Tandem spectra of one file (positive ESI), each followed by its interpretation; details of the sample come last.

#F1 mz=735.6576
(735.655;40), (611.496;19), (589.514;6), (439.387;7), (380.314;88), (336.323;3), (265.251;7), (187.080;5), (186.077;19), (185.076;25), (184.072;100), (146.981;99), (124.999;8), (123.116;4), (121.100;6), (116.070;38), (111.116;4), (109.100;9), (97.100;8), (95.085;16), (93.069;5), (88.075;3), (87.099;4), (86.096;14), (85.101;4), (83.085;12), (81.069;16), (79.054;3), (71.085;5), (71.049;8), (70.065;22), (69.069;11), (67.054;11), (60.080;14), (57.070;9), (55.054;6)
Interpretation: By mass alone: 121.100 C9H13+, 116.070 C5H10NO2+, 109.100 C8H13+, 97.100 C7H13+, 95.085 C7H11+, 86.096 C5H12N+, 83.085 C6H11+, 81.069 C6H9+, 71.085 C5H11+, 71.049 C4H7O+, 70.065 C4H8N+, 69.069 C5H9+, 67.054 C5H7+, 60.080 C3H10N+, 57.070 C4H9+, 55.054 C4H7+. Possible markers: 70.065 (proline immonium). Retention time: 13.8 min.

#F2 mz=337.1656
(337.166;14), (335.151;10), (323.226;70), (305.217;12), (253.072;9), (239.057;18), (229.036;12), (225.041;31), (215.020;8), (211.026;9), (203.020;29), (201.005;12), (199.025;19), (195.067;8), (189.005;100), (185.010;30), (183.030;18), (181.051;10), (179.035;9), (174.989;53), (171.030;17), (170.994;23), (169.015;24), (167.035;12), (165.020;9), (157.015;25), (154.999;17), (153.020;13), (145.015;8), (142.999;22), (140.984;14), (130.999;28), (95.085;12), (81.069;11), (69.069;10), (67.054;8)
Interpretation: Reads as nickel adduct ion (NiC18H31O2+). Retention time: 13.8 min.

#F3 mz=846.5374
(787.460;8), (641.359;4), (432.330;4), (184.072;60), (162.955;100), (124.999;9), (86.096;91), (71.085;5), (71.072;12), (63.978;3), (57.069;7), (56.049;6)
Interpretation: By mass alone: 86.096 C5H12N+, 71.085 C5H11+, 57.069 C4H9+, 56.049 C3H6N+. Retention time: 13.8 min.

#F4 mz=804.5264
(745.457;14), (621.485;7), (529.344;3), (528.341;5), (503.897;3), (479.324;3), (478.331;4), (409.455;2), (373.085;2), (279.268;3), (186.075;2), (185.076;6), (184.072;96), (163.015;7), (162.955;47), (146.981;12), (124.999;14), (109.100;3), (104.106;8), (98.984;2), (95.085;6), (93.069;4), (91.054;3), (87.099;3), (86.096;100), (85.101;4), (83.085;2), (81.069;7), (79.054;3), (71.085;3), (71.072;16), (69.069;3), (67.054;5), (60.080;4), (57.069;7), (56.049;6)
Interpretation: By mass alone: 104.106 C5H14NO+, 95.085 C7H11+, 86.096 C5H12N+, 81.069 C6H9+, 67.054 C5H7+, 57.069 C4H9+, 56.049 C3H6N+. Retention time: 13.8 min.

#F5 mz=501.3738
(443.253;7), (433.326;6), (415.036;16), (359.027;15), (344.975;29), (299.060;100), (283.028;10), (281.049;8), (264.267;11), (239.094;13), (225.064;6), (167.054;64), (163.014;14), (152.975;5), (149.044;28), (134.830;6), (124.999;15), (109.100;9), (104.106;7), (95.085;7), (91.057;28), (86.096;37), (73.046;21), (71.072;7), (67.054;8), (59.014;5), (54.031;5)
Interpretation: Likely siloxane background ion. Retention time: 13.8 min.

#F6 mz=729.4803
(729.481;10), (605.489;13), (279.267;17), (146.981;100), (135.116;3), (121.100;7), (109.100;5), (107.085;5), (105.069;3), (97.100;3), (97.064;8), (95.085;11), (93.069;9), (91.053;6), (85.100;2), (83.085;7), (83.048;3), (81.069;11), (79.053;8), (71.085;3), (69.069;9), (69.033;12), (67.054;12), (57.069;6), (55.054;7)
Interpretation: By mass alone: 121.100 C9H13+, 109.100 C8H13+, 107.085 C8H11+, 97.064 C6H9O+, 95.085 C7H11+, 93.069 C7H9+, 91.053 C7H7+, 83.085 C6H11+, 81.069 C6H9+, 79.053 C6H7+, 69.069 C5H9+, 69.033 C4H5O+, 67.054 C5H7+, 57.069 C4H9+, 55.054 C4H7+. Retention time: 13.8 min.

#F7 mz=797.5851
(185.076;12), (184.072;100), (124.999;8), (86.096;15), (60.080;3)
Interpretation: Ion formula probably C45H83NO8P+. Retention time: 13.8 min.

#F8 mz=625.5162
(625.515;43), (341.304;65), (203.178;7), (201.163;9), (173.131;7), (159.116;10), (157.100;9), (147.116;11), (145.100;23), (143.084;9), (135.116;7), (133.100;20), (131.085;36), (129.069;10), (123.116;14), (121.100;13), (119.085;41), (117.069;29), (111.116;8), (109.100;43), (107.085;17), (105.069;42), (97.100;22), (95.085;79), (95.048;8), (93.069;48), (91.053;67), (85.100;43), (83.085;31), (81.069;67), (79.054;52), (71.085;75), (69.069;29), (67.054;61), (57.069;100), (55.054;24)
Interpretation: Likely formula C41H70O5 ([M+H-H2O]+, ion C41H69O4+). Likely class: Glycerolipids. Retention time: 13.8 min.
Fragment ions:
- 55.054 C4H7+
- 57.069 C4H9+
- 67.054 C5H7+
- 69.069 C5H9+
- 71.085 C5H11+
- 79.054 C6H7+
- 81.069 C6H9+
- 83.085 C6H11+
- 85.100 C6H13+
- 91.053 C7H7+
- 93.069 C7H9+
- 95.048 C6H7O+
- 95.085 C7H11+
- 97.100 C7H13+
- 105.069 C8H9+
- 107.085 C8H11+
- 109.100 C8H13+
- 111.116 C8H15+
- 117.069 C9H9+
- 119.085 C9H11+
- 121.100 C9H13+
- 123.116 C9H15+
- 129.069 C10H9+
- 131.085 C10H11+
- 133.100 C10H13+
- 135.116 C10H15+
- 143.084 C11H11+
- 145.100 C11H13+
- 147.116 C11H15+
- 157.100 C12H13+
- 159.116 C12H15+
- 173.131 C13H17+
- 201.163 C15H21+
- 203.178 C15H23+
- 625.515 C41H69O4+ precursor

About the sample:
Species: Homo sapiens
Acquired on: Orbitrap Fusion Lumos
Sample: group: suite 3 material A; extract: cold ethanol protein precipitation; material: plasma (NIST RM 8231 suite); method: C18 HSS T3, positive mode
Dataset: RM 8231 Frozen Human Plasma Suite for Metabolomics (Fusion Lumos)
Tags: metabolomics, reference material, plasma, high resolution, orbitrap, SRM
